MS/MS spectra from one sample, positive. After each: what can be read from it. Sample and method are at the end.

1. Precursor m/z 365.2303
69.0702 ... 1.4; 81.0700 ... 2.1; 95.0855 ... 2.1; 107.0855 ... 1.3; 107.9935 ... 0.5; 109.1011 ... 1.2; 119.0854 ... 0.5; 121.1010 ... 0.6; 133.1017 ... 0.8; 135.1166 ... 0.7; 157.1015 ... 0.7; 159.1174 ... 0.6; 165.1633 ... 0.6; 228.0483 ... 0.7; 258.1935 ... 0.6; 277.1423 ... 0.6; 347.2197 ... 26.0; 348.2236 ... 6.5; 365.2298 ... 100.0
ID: Tentative composition C19H34NaO5+. Estimated probability 0.60. Observed at 4.8 min.
Peaks:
- 69.0702: C5H9+
- 81.0700: C6H9+
- 95.0855: C7H11+
- 107.0855: C8H11+
- 109.1011: C8H13+
- 347.2197: C19H32NaO4+ (loss of H2O)
- 365.2298: precursor

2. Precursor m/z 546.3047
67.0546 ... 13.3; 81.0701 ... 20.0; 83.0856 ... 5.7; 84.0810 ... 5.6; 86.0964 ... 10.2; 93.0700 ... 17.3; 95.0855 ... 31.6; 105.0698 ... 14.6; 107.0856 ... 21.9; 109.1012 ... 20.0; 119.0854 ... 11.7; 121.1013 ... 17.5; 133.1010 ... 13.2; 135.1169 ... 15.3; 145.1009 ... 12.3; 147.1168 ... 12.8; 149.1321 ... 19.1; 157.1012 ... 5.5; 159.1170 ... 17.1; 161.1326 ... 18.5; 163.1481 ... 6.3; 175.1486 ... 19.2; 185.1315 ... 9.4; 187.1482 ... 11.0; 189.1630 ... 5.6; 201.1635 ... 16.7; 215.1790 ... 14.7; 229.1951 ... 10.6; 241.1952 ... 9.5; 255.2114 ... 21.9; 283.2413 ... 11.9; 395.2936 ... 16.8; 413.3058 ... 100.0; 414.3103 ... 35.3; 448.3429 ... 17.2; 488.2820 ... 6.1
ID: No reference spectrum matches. No confident formula. Fragments with one fitting formula: 163.1481 C12H19+, 161.1326 C12H17+, 159.1170 C12H15+, 157.1012 C12H13+, 149.1321 C11H17+, 147.1168 C11H15+, 145.1009 C11H13+, 135.1169 C10H15+, 133.1010 C10H13+, 121.1013 C9H13+, 119.0854 C9H11+, 109.1012 C8H13+, 107.0856 C8H11+, 105.0698 C8H9+, 95.0855 C7H11+, 93.0700 C7H9+, 86.0964 C5H12N+, 84.0810 C5H10N+, 83.0856 C6H11+, 81.0701 C6H9+, 67.0546 C5H7+. Observed at 4.7 min.

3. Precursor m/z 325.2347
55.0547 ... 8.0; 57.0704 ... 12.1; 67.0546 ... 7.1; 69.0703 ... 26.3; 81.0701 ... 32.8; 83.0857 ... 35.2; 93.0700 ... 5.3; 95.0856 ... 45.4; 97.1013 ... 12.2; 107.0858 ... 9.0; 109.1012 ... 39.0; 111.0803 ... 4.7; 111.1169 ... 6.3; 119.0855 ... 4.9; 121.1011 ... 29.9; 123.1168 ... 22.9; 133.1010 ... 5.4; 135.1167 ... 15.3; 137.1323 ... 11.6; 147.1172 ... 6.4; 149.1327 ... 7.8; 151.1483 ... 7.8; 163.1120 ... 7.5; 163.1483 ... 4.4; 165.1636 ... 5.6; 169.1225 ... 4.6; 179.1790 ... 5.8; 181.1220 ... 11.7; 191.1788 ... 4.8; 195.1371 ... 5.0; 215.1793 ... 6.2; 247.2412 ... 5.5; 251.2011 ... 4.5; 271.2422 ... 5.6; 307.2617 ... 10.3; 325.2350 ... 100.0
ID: Tentative composition C17H34NaO4+. Estimated probability 0.76. Observed at 4.6 min.
Peaks:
- 55.0547: C4H7+
- 57.0704: C4H9+
- 67.0546: C5H7+
- 69.0703: C5H9+
- 81.0701: C6H9+
- 83.0857: C6H11+
- 93.0700: C7H9+
- 95.0856: C7H11+
- 97.1013: C7H13+
- 107.0858: C8H11+
- 109.1012: C8H13+
- 111.0803: C7H11O+
- 111.1169: C8H15+
- 119.0855: C9H11+
- 121.1011: C9H13+
- 123.1168: C9H15+
- 133.1010: C10H13+ (loss of C7H21NaO4)
- 135.1167: C10H15+ (loss of C7H19NaO4)
- 137.1323: C10H17+ (loss of C7H17NaO4)
- 147.1172: C11H15+ (loss of C6H19NaO4)
- 149.1327: C11H17+ (loss of C6H17NaO4)
- 151.1483: C11H19+ (loss of C6H15NaO4)
- 163.1120: C11H15O+ (loss of C6H19NaO3)
- 163.1483: C12H19+ (loss of C5H15NaO4)
- 165.1636: C12H21+ (loss of C5H13NaO4)
- 169.1225: C10H17O2+ (loss of C7H17NaO2)
- 179.1790: C13H23+ (loss of C4H11NaO4)
- 191.1788: C14H23+ (loss of C3H11NaO4)
- 215.1793: C16H23+ (loss of CH11NaO4)
- 251.2011: C16H27O2+ (loss of CH7NaO2)
- 325.2350: precursor

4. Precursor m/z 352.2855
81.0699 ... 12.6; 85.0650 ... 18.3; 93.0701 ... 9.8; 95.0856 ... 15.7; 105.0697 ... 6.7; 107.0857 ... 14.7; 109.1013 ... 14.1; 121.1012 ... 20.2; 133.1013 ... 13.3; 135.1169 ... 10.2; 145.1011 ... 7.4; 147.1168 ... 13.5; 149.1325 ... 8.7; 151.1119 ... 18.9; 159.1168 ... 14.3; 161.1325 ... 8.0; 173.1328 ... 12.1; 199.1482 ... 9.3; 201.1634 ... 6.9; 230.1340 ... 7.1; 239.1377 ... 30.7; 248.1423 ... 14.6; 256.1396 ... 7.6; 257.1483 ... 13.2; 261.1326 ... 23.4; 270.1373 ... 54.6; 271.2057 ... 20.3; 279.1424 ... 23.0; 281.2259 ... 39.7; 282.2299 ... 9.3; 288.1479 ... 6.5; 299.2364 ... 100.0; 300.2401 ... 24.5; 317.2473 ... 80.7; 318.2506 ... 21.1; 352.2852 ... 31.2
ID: Likely formula C21H34O3 ([M+NH4]+, ion C21H38NO3+). Likely class: Steroids and steroid derivatives. Estimated probability 0.88. Observed at 4.7 min.
Peaks:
- 81.0699: C6H9+
- 85.0650: C5H9O+
- 93.0701: C7H9+
- 95.0856: C7H11+
- 105.0697: C8H9+
- 107.0857: C8H11+
- 109.1013: C8H13+
- 121.1012: C9H13+
- 133.1013: C10H13+
- 135.1169: C10H15+
- 145.1011: C11H13+
- 147.1168: C11H15+
- 149.1325: C11H17+
- 151.1119: C10H15O+
- 159.1168: C12H15+ (loss of C9H23NO3)
- 161.1325: C12H17+ (loss of C9H21NO3)
- 173.1328: C13H17+ (loss of C8H21NO3)
- 271.2057: C19H27O+ (loss of C2H11NO2)
- 281.2259: C21H29+ (loss of H9NO3)
- 299.2364: C21H31O+ (loss of 2 H2O + NH3)
- 317.2473: C21H33O2+ (loss of H2O + NH3)
- 352.2852: precursor
Candidates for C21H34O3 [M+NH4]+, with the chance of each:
- 5alpha-pregnan-3alpha,11beta-diol-20-one, CC(=O)C1CCC2C3CCC4CC(O)CCC4(C)C3C(O)CC12C 0.14
- CC(=O)C1CCC2C3CC(O)C4CC(O)CCC4(C)C3CCC12C 0.10
- 3alpha,12alpha-Dihydroxy-5beta-pregnan-20-one, CC(=O)C1CCC2C3CCC4CC(O)CCC4(C)C3CC(O)C12C 0.04
- CC(=O)C1(O)CCC2C3CCC4CC(O)CCC4(C)C3CCC21C 0.04
- none of these 0.68

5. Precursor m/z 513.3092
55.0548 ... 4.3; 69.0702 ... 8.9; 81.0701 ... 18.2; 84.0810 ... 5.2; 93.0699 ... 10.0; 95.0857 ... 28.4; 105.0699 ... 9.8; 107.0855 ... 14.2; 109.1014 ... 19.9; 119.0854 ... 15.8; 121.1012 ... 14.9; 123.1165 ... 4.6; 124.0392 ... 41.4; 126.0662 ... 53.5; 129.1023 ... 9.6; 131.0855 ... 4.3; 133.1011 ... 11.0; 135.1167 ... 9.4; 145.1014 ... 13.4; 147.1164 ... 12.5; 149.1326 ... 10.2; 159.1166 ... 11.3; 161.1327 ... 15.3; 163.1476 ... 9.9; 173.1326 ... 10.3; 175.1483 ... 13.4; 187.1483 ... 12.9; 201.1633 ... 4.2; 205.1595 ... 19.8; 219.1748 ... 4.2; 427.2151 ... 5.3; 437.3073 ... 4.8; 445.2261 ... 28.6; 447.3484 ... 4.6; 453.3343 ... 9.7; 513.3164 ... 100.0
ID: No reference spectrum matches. No confident formula. Fragments with one fitting formula: 173.1326 C13H17+, 163.1476 C12H19+, 161.1327 C12H17+, 159.1166 C12H15+, 149.1326 C11H17+, 147.1164 C11H15+, 145.1014 C11H13+, 135.1167 C10H15+, 133.1011 C10H13+, 131.0855 C10H11+, 123.1165 C9H15+, 121.1012 C9H13+, 119.0854 C9H11+, 109.1014 C8H13+, 107.0855 C8H11+, 105.0699 C8H9+, 95.0857 C7H11+, 93.0699 C7H9+, 84.0810 C5H10N+, 81.0701 C6H9+, 69.0702 C5H9+, 55.0548 C4H7+. Observed at 4.8 min.

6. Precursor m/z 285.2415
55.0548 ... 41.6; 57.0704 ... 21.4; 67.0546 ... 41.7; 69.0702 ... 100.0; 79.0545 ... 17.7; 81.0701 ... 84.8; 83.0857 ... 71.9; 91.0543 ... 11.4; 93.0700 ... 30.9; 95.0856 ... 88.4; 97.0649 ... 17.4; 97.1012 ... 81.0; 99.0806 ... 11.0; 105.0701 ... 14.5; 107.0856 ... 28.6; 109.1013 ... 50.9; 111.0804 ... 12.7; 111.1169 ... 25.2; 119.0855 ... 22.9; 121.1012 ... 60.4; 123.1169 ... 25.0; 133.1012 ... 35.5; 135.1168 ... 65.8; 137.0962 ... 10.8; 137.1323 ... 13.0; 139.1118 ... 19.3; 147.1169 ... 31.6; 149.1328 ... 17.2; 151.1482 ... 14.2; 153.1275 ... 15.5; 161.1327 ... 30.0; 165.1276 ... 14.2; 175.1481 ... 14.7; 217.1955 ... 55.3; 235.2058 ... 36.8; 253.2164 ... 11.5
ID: Composition C17H33O3+; not identified further. Estimated probability 1.00. Observed at 4.7 min.
Peaks:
- 55.0548: C4H7+
- 57.0704: C4H9+
- 67.0546: C5H7+
- 69.0702: C5H9+
- 79.0545: C6H7+
- 81.0701: C6H9+
- 83.0857: C6H11+
- 91.0543: C7H7+ (loss of C10H26O3)
- 93.0700: C7H9+ (loss of C10H24O3)
- 95.0856: C7H11+ (loss of C10H22O3)
- 97.0649: C6H9O+ (loss of C11H24O2)
- 97.1012: C7H13+ (loss of C10H20O3)
- 99.0806: C6H11O+ (loss of C11H22O2)
- 105.0701: C8H9+ (loss of C9H24O3)
- 107.0856: C8H11+ (loss of C9H22O3)
- 109.1013: C8H13+ (loss of C9H20O3)
- 111.0804: C7H11O+ (loss of C10H22O2)
- 111.1169: C8H15+ (loss of C9H18O3)
- 119.0855: C9H11+ (loss of C8H22O3)
- 121.1012: C9H13+ (loss of C8H20O3)
- 123.1169: C9H15+ (loss of C8H18O3)
- 133.1012: C10H13+ (loss of C7H20O3)
- 135.1168: C10H15+ (loss of C7H18O3)
- 137.0962: C9H13O+ (loss of C8H20O2)
- 137.1323: C10H17+ (loss of C7H16O3)
- 139.1118: C9H15O+ (loss of C8H18O2)
- 147.1169: C11H15+ (loss of C6H18O3)
- 149.1328: C11H17+ (loss of C6H16O3)
- 151.1482: C11H19+ (loss of C6H14O3)
- 153.1275: C10H17O+ (loss of C7H16O2)
- 217.1955: C16H25+ (loss of CH8O3)
- 235.2058: C16H27O+ (loss of CH6O2)
- 253.2164: C16H29O2+ (loss of CH4O)

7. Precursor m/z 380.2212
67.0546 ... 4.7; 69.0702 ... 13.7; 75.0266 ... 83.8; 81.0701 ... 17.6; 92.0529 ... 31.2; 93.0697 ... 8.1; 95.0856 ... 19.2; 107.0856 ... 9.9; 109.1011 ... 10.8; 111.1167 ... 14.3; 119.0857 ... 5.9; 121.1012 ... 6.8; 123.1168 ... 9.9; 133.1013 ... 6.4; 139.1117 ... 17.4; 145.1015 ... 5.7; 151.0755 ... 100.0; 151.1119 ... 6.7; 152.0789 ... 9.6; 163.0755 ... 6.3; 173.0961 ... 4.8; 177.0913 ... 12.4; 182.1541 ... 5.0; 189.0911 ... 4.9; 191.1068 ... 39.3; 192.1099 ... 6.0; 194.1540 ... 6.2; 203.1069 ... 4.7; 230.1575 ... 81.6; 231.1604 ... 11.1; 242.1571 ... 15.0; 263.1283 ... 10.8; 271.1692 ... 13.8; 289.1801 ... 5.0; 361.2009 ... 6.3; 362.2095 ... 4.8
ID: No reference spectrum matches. Candidate ion formulas, none certain: C16H34N3O5S+, score 0.37. Fragments with one fitting formula: 145.1015 C11H13+, 133.1013 C10H13+, 123.1168 C9H15+, 121.1012 C9H13+, 119.0857 C9H11+, 111.1167 C8H15+, 109.1011 C8H13+, 107.0856 C8H11+, 95.0856 C7H11+, 93.0697 C7H9+, 81.0701 C6H9+, 69.0702 C5H9+. Observed at 4.7 min.

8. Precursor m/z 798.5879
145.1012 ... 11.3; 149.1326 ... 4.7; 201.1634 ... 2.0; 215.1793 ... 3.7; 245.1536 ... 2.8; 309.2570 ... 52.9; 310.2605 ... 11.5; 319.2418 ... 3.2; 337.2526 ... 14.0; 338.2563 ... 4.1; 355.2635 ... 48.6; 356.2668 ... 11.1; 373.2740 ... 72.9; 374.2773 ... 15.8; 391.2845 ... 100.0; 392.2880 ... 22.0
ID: [2M+NH4]+ of C24H38O4; probably 12-Ketolithocholic acid, CC(CCC(=O)O)C1CCC2C3CCC4CC(O)CCC4(C)C3CC(=O)C12C or a near isomer. Likely class: Steroids and steroid derivatives. Another ion of the same compound would help confirm this. Estimated probability 0.77. Observed at 4.7 min.
Peaks:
- 145.1012: C11H13+
- 149.1326: C11H17+
- 309.2570: C23H33+
- 337.2526: C24H33O+
- 355.2635: C24H35O2+
- 373.2740: C24H37O3+
- 391.2845: C24H39O4+

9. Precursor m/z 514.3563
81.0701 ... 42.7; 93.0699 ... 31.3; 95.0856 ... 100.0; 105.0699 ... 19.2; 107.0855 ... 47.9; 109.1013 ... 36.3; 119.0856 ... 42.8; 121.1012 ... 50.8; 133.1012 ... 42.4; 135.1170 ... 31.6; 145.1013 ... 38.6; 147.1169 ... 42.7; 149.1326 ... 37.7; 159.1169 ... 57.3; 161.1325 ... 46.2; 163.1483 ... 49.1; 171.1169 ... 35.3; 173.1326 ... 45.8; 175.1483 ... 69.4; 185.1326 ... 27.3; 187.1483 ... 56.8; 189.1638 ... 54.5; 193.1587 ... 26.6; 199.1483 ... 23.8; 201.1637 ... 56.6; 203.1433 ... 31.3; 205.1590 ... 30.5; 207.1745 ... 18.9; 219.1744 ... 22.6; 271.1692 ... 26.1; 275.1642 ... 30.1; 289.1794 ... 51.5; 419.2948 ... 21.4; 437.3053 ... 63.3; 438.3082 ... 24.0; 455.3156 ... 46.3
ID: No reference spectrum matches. No confident formula. Fragments with one fitting formula: 173.1326 C13H17+, 171.1169 C13H15+, 163.1483 C12H19+, 161.1325 C12H17+, 159.1169 C12H15+, 149.1326 C11H17+, 147.1169 C11H15+, 145.1013 C11H13+, 135.1170 C10H15+, 133.1012 C10H13+, 121.1012 C9H13+, 119.0856 C9H11+, 109.1013 C8H13+, 107.0855 C8H11+, 105.0699 C8H9+, 95.0856 C7H11+, 93.0699 C7H9+, 81.0701 C6H9+. Observed at 4.7 min.

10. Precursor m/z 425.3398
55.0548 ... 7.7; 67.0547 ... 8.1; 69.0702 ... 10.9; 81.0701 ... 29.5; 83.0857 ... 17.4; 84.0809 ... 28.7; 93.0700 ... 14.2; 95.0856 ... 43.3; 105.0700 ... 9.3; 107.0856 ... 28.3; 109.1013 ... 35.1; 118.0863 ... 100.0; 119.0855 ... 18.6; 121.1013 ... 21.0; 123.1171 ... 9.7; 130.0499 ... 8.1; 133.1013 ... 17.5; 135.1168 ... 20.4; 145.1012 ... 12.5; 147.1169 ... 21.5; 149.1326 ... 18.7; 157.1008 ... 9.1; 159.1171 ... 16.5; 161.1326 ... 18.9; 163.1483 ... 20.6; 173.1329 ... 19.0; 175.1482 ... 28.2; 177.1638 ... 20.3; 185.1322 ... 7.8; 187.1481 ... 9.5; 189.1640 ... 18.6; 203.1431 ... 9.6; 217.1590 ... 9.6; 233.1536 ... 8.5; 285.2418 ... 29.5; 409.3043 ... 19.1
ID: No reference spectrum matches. No confident formula. Fragments with one fitting formula: 173.1329 C13H17+, 163.1483 C12H19+, 161.1326 C12H17+, 159.1171 C12H15+, 157.1008 C12H13+, 149.1326 C11H17+, 147.1169 C11H15+, 145.1012 C11H13+, 135.1168 C10H15+, 133.1013 C10H13+, 130.0499 C5H8NO3+, 123.1171 C9H15+, 121.1013 C9H13+, 119.0855 C9H11+, 118.0863 C5H12NO2+, 109.1013 C8H13+, 107.0856 C8H11+, 105.0700 C8H9+, 95.0856 C7H11+, 93.0700 C7H9+, 84.0809 C5H10N+, 83.0857 C6H11+, 81.0701 C6H9+, 69.0702 C5H9+, 67.0547 C5H7+, 55.0548 C4H7+. Often a marker: 84.0809 (lysine or pipecolate immonium); isomers are possible. Observed at 4.7 min.

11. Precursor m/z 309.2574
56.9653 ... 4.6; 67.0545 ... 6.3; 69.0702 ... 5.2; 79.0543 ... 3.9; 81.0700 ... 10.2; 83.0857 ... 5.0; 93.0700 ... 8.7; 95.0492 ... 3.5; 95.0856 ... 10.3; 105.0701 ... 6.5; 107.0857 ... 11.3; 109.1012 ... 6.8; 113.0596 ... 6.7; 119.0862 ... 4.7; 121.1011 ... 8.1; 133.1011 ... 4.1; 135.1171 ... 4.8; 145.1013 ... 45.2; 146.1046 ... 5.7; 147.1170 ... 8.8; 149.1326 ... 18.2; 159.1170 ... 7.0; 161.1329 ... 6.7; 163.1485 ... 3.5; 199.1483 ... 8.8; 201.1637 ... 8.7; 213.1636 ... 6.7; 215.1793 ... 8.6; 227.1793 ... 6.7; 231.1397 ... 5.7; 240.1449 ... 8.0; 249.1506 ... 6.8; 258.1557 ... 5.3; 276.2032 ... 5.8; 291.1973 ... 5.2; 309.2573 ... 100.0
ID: Tentative composition C23H33+. Possibly formed in the source. Estimated probability 0.66. Observed at 4.8 min.
Peaks:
- 67.0545: C5H7+
- 69.0702: C5H9+
- 79.0543: C6H7+
- 81.0700: C6H9+
- 83.0857: C6H11+
- 93.0700: C7H9+
- 95.0856: C7H11+
- 105.0701: C8H9+
- 107.0857: C8H11+
- 109.1012: C8H13+
- 119.0862: C9H11+ (loss of C14H22)
- 121.1011: C9H13+ (loss of C14H20)
- 133.1011: C10H13+ (loss of C13H20)
- 135.1171: C10H15+ (loss of C13H18)
- 145.1013: C11H13+ (loss of C12H20)
- 147.1170: C11H15+ (loss of C12H18)
- 149.1326: C11H17+ (loss of C12H16)
- 159.1170: C12H15+ (loss of C11H18)
- 161.1329: C12H17+ (loss of C11H16)
- 163.1485: C12H19+ (loss of C11H14)
- 199.1483: C15H19+ (loss of C8H14)
- 201.1637: C15H21+ (loss of C8H12)
- 213.1636: C16H21+ (loss of C7H12)
- 215.1793: C16H23+ (loss of C7H10)
- 227.1793: C17H23+ (loss of C6H10)
- 309.2573: precursor

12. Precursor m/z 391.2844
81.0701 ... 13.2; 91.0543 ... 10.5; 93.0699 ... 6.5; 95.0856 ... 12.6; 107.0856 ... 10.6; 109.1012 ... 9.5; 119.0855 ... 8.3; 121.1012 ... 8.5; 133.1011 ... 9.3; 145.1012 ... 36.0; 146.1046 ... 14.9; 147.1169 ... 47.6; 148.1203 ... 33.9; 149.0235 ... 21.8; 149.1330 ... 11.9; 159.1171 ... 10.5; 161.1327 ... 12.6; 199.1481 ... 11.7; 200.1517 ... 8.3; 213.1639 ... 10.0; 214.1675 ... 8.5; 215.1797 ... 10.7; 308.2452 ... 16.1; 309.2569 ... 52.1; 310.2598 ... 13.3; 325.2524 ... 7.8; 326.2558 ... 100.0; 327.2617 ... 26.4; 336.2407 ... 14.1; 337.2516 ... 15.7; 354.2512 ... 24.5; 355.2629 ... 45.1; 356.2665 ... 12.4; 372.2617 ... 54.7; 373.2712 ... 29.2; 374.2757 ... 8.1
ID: Composition C24H39O4+; not identified further. Observed at 4.8 min.

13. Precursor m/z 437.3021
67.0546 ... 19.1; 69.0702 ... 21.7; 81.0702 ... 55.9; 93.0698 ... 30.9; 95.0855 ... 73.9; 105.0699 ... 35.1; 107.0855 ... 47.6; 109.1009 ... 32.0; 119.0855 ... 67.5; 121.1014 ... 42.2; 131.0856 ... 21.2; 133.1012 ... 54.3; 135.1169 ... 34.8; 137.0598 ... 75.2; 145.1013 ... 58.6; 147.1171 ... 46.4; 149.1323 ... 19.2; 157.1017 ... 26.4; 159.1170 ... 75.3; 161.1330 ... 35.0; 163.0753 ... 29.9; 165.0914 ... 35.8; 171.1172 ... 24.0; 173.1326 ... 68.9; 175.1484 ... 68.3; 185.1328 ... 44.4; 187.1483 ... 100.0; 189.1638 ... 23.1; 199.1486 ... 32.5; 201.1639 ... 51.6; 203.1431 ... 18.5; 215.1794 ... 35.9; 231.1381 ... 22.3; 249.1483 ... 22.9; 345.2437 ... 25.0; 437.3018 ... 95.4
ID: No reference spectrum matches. Candidate ion formulas, none certain: C24H41N2O5+, score 0.26. Fragments with one fitting formula: 173.1326 C13H17+, 171.1172 C13H15+, 161.1330 C12H17+, 159.1170 C12H15+, 157.1017 C12H13+, 149.1323 C11H17+, 147.1171 C11H15+, 145.1013 C11H13+, 135.1169 C10H15+, 133.1012 C10H13+, 131.0856 C10H11+, 121.1014 C9H13+, 119.0855 C9H11+, 109.1009 C8H13+, 107.0855 C8H11+, 105.0699 C8H9+, 95.0855 C7H11+, 93.0698 C7H9+, 81.0702 C6H9+, 69.0702 C5H9+, 67.0546 C5H7+. Observed at 4.8 min.

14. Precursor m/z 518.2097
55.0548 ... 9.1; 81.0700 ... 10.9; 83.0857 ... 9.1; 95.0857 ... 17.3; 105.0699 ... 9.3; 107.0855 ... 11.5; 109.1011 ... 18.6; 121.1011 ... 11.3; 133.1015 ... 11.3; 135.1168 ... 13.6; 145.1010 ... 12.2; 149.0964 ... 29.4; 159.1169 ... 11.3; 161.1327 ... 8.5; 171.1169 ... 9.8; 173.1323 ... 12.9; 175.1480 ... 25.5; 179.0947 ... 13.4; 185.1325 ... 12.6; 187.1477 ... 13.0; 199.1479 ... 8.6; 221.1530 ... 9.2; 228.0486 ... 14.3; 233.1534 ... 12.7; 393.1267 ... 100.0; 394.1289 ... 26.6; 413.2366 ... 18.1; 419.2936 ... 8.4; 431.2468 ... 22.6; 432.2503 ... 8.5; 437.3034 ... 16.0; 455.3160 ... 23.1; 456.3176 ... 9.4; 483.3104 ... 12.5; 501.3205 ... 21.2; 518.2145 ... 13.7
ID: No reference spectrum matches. No confident formula. Fragments with one fitting formula: 173.1323 C13H17+, 171.1169 C13H15+, 161.1327 C12H17+, 159.1169 C12H15+, 149.0964 C10H13O+, 145.1010 C11H13+, 135.1168 C10H15+, 133.1015 C10H13+, 121.1011 C9H13+, 109.1011 C8H13+, 107.0855 C8H11+, 105.0699 C8H9+, 95.0857 C7H11+, 83.0857 C6H11+, 81.0700 C6H9+, 55.0548 C4H7+. Observed at 4.6 min.

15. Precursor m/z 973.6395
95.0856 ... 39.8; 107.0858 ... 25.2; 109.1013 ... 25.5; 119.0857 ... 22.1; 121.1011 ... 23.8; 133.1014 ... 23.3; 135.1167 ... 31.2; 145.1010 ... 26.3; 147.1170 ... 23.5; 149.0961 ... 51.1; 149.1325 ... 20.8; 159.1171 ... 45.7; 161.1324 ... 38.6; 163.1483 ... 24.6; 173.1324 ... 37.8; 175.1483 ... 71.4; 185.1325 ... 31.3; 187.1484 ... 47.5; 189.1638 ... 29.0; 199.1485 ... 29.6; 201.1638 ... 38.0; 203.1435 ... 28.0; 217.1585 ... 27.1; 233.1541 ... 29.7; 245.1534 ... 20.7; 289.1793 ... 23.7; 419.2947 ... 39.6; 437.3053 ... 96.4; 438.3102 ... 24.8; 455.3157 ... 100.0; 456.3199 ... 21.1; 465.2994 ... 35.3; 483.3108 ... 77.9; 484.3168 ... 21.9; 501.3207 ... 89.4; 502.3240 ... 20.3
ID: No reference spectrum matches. No confident formula. Fragments with one fitting formula: 173.1324 C13H17+, 163.1483 C12H19+, 161.1324 C12H17+, 159.1171 C12H15+, 149.1325 C11H17+, 147.1170 C11H15+, 145.1010 C11H13+, 135.1167 C10H15+, 133.1014 C10H13+, 121.1011 C9H13+, 119.0857 C9H11+, 109.1013 C8H13+, 107.0858 C8H11+, 95.0856 C7H11+. Observed at 4.7 min.

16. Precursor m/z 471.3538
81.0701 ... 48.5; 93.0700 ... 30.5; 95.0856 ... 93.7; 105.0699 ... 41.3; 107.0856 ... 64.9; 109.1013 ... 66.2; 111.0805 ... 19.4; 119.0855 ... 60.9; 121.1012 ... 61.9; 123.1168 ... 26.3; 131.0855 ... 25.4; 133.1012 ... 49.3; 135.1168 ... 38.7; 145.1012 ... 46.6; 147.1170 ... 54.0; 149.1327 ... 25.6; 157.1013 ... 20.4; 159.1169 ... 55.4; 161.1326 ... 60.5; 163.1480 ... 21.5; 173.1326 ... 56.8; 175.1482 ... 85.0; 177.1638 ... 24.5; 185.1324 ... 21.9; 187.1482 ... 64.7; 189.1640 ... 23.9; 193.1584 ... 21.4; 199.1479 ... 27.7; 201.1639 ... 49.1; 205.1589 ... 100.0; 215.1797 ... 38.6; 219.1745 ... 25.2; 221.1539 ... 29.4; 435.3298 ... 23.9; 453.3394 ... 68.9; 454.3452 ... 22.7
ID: Tentative composition C24H47N4O5+. This spectrum alone may not be enough to confirm it. Estimated probability 0.75. Observed at 4.8 min.
Peaks:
- 81.0701: C6H9+
- 93.0700: C7H9+
- 95.0856: C7H11+
- 105.0699: C8H9+
- 107.0856: C8H11+
- 109.1013: C8H13+
- 111.0805: C7H11O+
- 119.0855: C9H11+
- 121.1012: C9H13+
- 123.1168: C9H15+
- 131.0855: C10H11+
- 133.1012: C10H13+
- 135.1168: C10H15+
- 145.1012: C11H13+
- 147.1170: C11H15+
- 149.1327: C11H17+
- 157.1013: C12H13+
- 159.1169: C12H15+
- 161.1326: C12H17+
- 163.1480: C12H19+
- 173.1326: C13H17+
- 175.1482: C13H19+
- 177.1638: C13H21+
- 185.1324: C14H17+
- 187.1482: C14H19+
- 189.1640: C14H21+
- 193.1584: C13H21O+
- 199.1479: C15H19+
- 201.1639: C15H21+
- 205.1589: C14H21O+
- 215.1797: C16H23+
- 219.1745: C15H23O+
- 221.1539: C14H21O2+
Candidates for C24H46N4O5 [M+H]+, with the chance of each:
- NCCCCCCNC(=O)CCCCC(=O)NCCCCCCNC(=O)CCCCC(=O)O 0.38
- none of these 0.62

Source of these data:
Organism: Mus musculus
MS platform: Q Exactive
Study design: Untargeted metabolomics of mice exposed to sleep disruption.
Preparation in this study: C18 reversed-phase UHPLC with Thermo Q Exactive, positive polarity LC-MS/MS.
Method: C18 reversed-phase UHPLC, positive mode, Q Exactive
Strain: C57BL/6N
Treatment: sleep disruption (group not specified)
Project: ONR MouseStudy
